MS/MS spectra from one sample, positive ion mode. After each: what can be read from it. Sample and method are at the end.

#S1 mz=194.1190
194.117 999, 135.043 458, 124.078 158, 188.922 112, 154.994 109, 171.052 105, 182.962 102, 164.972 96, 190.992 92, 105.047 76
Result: Composition C11H16NO2+; not identified further. This scan alone may not settle the call. Retention 2.6 min.

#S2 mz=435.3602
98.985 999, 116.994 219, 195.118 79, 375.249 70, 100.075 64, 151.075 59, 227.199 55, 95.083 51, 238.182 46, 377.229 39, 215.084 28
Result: Likely formula C24H51O4P ([M+H]+, ion C24H52O4P+). Likely class: Organic phosphoric acids and derivatives. Confidence 0.89. Retention 6.7 min.
Possible structures for C24H51O4P [M+H]+ (probability): 0.30 Tris(2-ethylhexyl)phosphate, CCCCC(CC)COP(=O)(OCC(CC)CCCC)OCC(CC)CCCC; 0.05 dodecyl dihexyl phosphate, CCCCCCCCCCCCOP(=O)(OCCCCCC)OCCCCCC; 0.65 none of these
Peaks: m/z 98.985 H4O4P+

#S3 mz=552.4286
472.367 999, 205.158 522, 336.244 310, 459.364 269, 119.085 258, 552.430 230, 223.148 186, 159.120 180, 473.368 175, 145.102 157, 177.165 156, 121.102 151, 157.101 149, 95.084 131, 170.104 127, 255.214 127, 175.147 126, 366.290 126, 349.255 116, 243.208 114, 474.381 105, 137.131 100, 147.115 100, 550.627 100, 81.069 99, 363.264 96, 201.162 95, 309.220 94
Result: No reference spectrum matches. No confident formula. Mass differences fit C6H6 to 474.381. Retention 7.3 min.

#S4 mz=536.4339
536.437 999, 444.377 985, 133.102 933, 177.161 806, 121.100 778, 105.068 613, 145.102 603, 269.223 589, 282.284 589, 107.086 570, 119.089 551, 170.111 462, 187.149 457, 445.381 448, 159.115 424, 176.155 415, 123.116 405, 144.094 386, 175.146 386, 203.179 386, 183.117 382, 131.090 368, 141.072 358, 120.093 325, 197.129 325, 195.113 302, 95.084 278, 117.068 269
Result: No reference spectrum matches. No confident formula. Retention 7.3 min.

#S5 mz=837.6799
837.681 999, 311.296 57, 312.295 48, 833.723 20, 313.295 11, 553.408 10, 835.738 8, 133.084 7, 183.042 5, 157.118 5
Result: Tentative composition C48H94NaO9+. Retention 7.4 min.

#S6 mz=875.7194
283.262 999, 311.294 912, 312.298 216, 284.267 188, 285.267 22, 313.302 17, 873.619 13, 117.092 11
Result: Tentatively CCCCCCCCCCCCCCCCCC(=O)OCCOCCOCCOCCOCCOCCOCCOCCOC(=O)CCCCCCCCCCCCCCC or a related isomer (C50H98O11, [M+H]+). Confidence 0.51. Retention 7.5 min.
Possible structures for C50H98O11 [M+H]+ (probability): 0.40 CCCCCCCCCCCCCCCCCC(=O)OCCOCCOCCOCCOCCOCCOCCOCCOC(=O)CCCCCCCCCCCCCCC; 0.60 none of these
Peaks: m/z 311.294 C20H39O2+; m/z 283.262 C18H35O2+

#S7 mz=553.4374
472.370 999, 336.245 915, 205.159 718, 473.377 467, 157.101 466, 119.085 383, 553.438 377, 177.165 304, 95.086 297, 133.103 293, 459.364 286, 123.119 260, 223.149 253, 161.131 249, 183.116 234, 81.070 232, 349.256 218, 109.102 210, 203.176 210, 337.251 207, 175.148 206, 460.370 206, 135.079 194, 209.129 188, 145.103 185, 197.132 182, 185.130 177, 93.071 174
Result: Tentative composition C38H58NaO+. Confidence 0.51. Retention 7.8 min.
Peaks: m/z 553.438 precursor; m/z 459.364 C33H47O+ (loss of C5H11Na); m/z 336.245 C24H32O+•; m/z 223.149 C17H19+; m/z 205.159 C14H21O+; m/z 197.132 C15H17+; m/z 183.116 C14H15+; m/z 177.165 C13H21+; m/z 175.148 C13H19+; m/z 161.131 C12H17+; m/z 157.101 C12H13+; m/z 135.079 C9H11O+; m/z 119.085 C9H11+; m/z 95.086 C7H11+; m/z 93.071 C7H9+; m/z 81.070 C6H9+

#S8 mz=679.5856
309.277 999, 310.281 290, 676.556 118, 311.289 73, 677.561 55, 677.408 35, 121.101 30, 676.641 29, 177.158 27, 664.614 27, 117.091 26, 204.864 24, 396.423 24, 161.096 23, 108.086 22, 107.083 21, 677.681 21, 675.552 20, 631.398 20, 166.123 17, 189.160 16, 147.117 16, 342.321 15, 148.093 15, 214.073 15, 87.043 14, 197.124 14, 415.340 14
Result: Likely formula C42H78O6 ([M+H]+, ion C42H79O6+). Confidence 0.71. Retention 8.9 min.
Possible structures for C42H78O6 [M+H]+ (probability): 0.20 CCCCCCCCC=CCCCCCCCC(=O)OCCOCCOCCOC(=O)CCCCCCCC=CCCCCCCCC; 0.80 none of these
Peaks: m/z 309.277 C20H37O2+

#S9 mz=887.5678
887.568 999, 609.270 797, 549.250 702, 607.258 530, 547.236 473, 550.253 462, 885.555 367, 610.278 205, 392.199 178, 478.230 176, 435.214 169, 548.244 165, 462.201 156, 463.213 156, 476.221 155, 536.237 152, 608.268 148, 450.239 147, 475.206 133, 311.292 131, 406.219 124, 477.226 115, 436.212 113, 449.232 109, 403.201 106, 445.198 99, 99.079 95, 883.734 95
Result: Tentative composition C55H75N4O6+. Likely class: Tetrapyrroles and derivatives. Confidence 0.80. Retention 9.1 min.
Possible structures for C55H74N4O6 [M+H]+ (probability): 0.18 Bacteriochlorophyll B, CC=C1c2cc3[nH]c4c(c3C)C(=O)C(C(=O)OC)c4c3nc(cc4[nH]c(cc(n2)C1C)c(C(C)=O)c4C)C(C)C3CCC(=O)OCC=C(C)CCCC(C)CCCC(C)CCCC(C)C; 0.04 C=Cc1c2[nH]c(c1C)C=C1NC(=C3c4[nH]c(c(C)c4C(=O)C3C(=O)OC)C=c3[nH]c(c(C=O)c3CC)=C2)C(CCC(=O)OCC=C(C)CCCC(C)CCCC(C)CCCC(C)C)C1C; 0.03 C=Cc1c(=CO)c2cc3nc(c4c5nc(cc6[nH]c(cc1[nH]2)c(C)c6CC)=C(C)C5=C(O)C4C(=O)OC)C(CCC(=O)OCC=C(C)CCCC(C)CCCC(C)CCCC(C)C)C3C; 0.75 none of these
Peaks: m/z 887.568 precursor; m/z 610.278 C35H38N4O6+•; m/z 609.270 C35H37N4O6+; m/z 607.258 C35H35N4O6+; m/z 549.250 C33H33N4O4+; m/z 548.244 C35H34NO5+; m/z 547.236 C33H31N4O4+; m/z 476.221 C32H30NO3+; m/z 475.206 C36H27O+; m/z 462.201 C26H28N3O5+; m/z 450.239 C26H32N3O4+; m/z 445.198 C28H29O5+; m/z 436.212 C26H30NO5+; m/z 435.214 C27H31O5+; m/z 406.219 C29H28NO+; m/z 403.201 C25H27N2O3+; m/z 99.079 C6H11O+

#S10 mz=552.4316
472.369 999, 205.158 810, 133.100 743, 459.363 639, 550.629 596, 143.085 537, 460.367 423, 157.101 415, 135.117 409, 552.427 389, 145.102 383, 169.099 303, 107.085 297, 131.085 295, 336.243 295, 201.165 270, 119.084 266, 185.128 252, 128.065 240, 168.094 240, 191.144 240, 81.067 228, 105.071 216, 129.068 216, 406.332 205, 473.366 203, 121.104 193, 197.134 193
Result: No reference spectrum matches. No confident formula. Retention 9.1 min.

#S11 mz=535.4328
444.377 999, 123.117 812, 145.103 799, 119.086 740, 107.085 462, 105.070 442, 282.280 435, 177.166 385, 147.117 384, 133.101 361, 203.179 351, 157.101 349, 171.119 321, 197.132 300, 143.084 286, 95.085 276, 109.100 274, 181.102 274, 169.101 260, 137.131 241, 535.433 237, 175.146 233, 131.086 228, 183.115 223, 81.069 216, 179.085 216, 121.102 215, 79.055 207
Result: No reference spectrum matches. No confident formula. Retention 10.0 min.

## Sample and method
Acquired on: maXis
This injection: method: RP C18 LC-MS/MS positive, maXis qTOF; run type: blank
Project: AMG 500 antibiotics 09222016
